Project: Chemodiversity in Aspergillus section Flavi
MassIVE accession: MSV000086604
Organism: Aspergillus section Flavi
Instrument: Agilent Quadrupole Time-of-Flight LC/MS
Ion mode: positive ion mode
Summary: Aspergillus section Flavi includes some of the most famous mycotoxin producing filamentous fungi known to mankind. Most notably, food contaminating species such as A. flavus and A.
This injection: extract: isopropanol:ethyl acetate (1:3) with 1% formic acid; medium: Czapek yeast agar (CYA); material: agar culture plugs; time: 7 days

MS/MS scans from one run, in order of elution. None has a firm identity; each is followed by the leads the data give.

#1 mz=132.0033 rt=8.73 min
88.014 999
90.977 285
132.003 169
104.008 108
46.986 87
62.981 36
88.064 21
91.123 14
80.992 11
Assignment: Reads as inorganic or metal-containing ion. This scan alone may not settle the call. Confidence 0.78.

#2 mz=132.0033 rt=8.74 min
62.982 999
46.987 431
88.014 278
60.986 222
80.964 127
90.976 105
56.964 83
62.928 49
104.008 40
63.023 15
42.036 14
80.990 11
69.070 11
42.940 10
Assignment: Reads as inorganic or metal-containing ion. Confidence 0.80.

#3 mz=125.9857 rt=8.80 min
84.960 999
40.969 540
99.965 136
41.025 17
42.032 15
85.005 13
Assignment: Reads as inorganic or metal-containing ion. Confidence 0.80.

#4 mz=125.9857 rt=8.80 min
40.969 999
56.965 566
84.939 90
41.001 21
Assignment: Reads as inorganic or metal-containing ion. This scan alone may not settle the call. Confidence 0.78.

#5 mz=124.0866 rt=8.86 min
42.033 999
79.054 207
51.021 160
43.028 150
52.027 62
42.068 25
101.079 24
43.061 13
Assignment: Ion C6H10N3+, likely [M+H]+ of C6H9N3; structure open. Confidence 0.70.
Possible structures for C6H9N3 [M+H]+ (probability): benzene-1,3,5-triamine, Nc1cc(N)cc(N)c1, p=19%; 3-azido-1-methylcyclopentene, CC1=CC(N=[N+]=[N-])CC1, p=3%; none of these, p=78%
Peak formulas, by exact mass: 42.033 C2H4N+

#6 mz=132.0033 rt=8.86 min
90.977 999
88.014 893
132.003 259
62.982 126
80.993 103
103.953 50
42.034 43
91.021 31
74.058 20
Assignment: Probably not a sample metabolite as such: salt cluster ion, C3H4NO2Na2+. This scan alone may not settle the call. Confidence 0.95.

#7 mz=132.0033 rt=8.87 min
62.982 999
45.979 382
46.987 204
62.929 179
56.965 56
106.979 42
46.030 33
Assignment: Reads as inorganic or metal-containing ion. Confidence 0.80.

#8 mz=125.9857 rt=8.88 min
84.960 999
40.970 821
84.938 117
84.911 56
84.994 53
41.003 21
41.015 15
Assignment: Reads as inorganic or metal-containing ion. This scan alone may not settle the call. Confidence 0.78.
